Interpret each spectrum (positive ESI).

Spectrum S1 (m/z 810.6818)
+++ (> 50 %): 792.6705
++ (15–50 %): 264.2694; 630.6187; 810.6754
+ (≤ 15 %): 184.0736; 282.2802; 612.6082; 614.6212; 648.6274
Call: Tentatively the lipid HexCer 42:2;O2 (C48H91NO8, [M+H]+). (p = 0.55). RT 7.9 min.
Peaks:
264.2694: C18H34N+
612.6082: C42H78NO+ (C6H14O7 lost)
630.6187: C42H80NO2+ (C6H12O6 lost)
648.6274: C42H82NO3+ (C6H10O5 lost)
792.6705: C48H90NO7+ (H2O lost)
810.6754: precursor

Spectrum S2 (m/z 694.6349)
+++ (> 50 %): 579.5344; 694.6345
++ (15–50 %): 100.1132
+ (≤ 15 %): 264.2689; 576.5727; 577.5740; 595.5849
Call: Ion formula probably C43H84NO5+. (p = 0.70). RT 7.9 min.
Peaks:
100.1132: C6H14N+
577.5740: C42H73+ (CH11NO5 lost)
579.5344: C37H71O4+ (C6H13NO lost)
595.5849: C42H75O+ (CH9NO4 lost)
694.6345: precursor

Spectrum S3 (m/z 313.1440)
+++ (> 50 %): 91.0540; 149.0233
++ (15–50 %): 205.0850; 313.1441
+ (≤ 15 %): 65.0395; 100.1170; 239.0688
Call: [M+H]+ of C19H20O4; probably Benzyl butyl phthalate, CCCCOC(=O)c1ccccc1C(=O)OCc1ccccc1 or a near isomer. Class: Benzene and substituted derivatives. (p = 0.81). RT 7.9 min.
Peaks:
65.0395: C5H5+
91.0540: C7H7+
149.0233: C8H5O3+ (C11H16O lost)
205.0850: C12H13O3+ (C7H8O lost)
313.1441: precursor
Chance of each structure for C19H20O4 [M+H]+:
45% Benzyl butyl phthalate, CCCCOC(=O)c1ccccc1C(=O)OCc1ccccc1
55% none of these

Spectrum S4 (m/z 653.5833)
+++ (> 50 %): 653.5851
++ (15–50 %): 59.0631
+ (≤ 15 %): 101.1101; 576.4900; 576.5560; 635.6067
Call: Ion formula probably C39H77N2O5+. This scan alone may not settle the call. RT 8.0 min.

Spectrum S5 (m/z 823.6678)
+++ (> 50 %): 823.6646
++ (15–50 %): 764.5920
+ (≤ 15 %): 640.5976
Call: [M+Na]+ of SM 41:1;O2, C46H93N2O6P. (p = 0.95). RT 8.0 min.
Peaks:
764.5920: C43H84NNaO6P+ (C3H9N lost)
823.6646: precursor

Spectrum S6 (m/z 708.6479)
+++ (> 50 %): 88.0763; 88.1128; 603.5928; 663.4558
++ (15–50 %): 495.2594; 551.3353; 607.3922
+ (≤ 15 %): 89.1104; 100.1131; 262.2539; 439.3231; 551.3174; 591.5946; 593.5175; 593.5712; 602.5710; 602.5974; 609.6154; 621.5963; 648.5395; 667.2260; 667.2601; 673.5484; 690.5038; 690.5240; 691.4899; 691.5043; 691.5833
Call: By mass alone: 100.1131 C6H14N+, 88.1128 C5H14N+, 88.0763 C4H10NO+. Formula: undetermined. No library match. RT 8.1 min.

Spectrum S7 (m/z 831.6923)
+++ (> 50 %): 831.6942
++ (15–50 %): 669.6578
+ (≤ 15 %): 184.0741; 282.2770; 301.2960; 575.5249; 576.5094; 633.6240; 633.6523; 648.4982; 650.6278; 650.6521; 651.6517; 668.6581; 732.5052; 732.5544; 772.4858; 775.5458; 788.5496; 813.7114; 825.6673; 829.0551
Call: C47H96N2O7P+; most likely C47H95N2O7P as [M+H]+. No structure assigned. This scan alone may not settle the call. (p = 0.86). RT 8.1 min.
Peaks:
184.0741: C5H15NO4P+
282.2770: C18H36NO+
576.5094: C33H71NO4P+
650.6278: C45H80NO+ (C2H16NO6P lost)
651.6517: C45H83N2+ (C2H13O7P lost)
668.6581: C42H86NO4+ (C5H10NO3P lost)
669.6578: C46H85O2+ (CH11N2O5P lost)
831.6942: precursor

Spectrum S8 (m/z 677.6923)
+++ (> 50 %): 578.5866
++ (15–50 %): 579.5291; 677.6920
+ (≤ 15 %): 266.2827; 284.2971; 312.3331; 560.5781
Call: Likely inorganic or metal-containing ion. This scan alone may not settle the call. (p = 0.78). RT 8.1 min.

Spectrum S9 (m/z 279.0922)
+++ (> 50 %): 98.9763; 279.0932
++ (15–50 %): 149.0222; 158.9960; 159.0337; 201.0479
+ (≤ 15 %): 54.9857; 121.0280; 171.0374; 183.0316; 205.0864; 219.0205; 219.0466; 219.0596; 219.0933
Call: The ion is C18H16OP+. Much of the strong signal is not assigned to this ion. RT 8.1 min.

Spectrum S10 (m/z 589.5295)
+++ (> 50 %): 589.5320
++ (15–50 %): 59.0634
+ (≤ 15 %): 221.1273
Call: The ion is C37H69N2O3+. Another ion of the same compound would help confirm this. RT 8.1 min.

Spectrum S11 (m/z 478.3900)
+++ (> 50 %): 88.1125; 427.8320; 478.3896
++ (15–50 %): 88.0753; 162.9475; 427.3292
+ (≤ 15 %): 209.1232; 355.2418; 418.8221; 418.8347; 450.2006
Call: Ion formula probably C29H52NO4+. This scan alone may not settle the call. RT 8.2 min.

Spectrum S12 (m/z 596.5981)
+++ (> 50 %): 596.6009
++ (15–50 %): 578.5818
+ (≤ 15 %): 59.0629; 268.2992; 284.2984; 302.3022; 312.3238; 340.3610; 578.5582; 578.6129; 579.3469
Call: Ion formula probably C38H78NO3+. Another ion of the same compound would help confirm this. RT 8.2 min.

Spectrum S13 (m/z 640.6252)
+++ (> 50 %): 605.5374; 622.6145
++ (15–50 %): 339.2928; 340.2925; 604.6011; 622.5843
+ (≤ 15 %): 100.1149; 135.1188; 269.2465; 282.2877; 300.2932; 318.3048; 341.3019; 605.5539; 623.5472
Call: Ion formula probably C40H82NO4+. This scan alone may not settle the call. RT 8.2 min.

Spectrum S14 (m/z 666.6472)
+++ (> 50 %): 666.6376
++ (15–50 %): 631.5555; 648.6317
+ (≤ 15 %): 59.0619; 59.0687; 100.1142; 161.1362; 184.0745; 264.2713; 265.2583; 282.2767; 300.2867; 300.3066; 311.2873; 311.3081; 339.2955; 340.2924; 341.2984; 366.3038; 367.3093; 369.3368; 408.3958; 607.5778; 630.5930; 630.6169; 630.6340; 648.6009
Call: Likely inorganic or metal-containing ion. This scan alone may not settle the call. (p = 0.72). RT 8.2 min.

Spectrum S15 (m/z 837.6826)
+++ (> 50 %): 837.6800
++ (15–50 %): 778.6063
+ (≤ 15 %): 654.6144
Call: Probably SM 42:1;O2, C47H95N2O6P, as [M+Na]+. (p = 0.86). RT 8.2 min.
Peaks:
778.6063: C44H86NNaO6P+ (C3H9N lost)
837.6800: precursor

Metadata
Species: Homo sapiens
Method: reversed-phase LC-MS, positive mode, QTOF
Material: plasma
Clinical group: scleroderma with PAH
Treatment: peak exercise
Title: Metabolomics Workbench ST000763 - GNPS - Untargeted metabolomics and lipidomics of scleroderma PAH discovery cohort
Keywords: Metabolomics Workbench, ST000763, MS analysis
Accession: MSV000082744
